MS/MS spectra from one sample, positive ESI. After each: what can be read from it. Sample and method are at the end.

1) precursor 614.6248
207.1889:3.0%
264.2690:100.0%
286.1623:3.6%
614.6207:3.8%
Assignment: Best ion formula, uncertain: C42H80NO+.
Chance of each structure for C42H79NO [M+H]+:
  CCCCCC=CCC=CCCCCCCCCC(CCCCCCCCC=CCC=CCCCCC)OCCCN(C)C (0.11)
  not listed (0.89)
Assigned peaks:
  264.2690 C18H34N+
  614.6207 C42H80NO+ (precursor)

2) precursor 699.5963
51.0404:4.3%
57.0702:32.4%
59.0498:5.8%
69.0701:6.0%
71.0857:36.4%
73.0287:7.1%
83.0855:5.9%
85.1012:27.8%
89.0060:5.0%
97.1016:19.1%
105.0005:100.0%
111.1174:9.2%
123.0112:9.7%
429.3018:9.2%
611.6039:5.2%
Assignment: Likely formula C42H82O5S ([M+H]+, ion C42H83O5S+).
Chance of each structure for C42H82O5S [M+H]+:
  octadecyl 3-(3-octadecoxy-3-oxopropyl)sulfinylpropanoate, CCCCCCCCCCCCCCCCCCOC(=O)CCS(=O)CCC(=O)OCCCCCCCCCCCCCCCCCC (0.30)
  CC(C)CCCCCCCCCCCCCCCOC(=O)CC[S+]([O-])CCC(=O)OCCCCCCCCCCCCCCCC(C)C (in silico) (0.03)
  not listed (0.67)
Assigned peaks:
  57.0702 C4H9+
  59.0498 C3H7O+
  69.0701 C5H9+
  71.0857 C5H11+
  73.0287 C3H5O2+
  83.0855 C6H11+
  85.1012 C6H13+
  89.0060 C3H5OS+
  97.1016 C7H13+
  105.0005 C3H5O2S+
  111.1174 C8H15+
  123.0112 C3H7O3S+

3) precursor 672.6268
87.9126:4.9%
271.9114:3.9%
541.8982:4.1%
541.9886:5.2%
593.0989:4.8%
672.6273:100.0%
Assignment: The ion is C42H83NNaO3+. This ion alone may not settle the call.

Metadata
Organism: Homo sapiens
Mass spectrometer: Thermo Q Exactive Orbitrap
Study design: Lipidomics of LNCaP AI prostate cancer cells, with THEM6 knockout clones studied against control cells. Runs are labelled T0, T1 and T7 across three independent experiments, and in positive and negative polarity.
Material: LNCaP AI cells
Method: positive polarity, reversed-phase C18
Extract: butanol-methanol (1:1)
Strain: LNCaP AI
Sample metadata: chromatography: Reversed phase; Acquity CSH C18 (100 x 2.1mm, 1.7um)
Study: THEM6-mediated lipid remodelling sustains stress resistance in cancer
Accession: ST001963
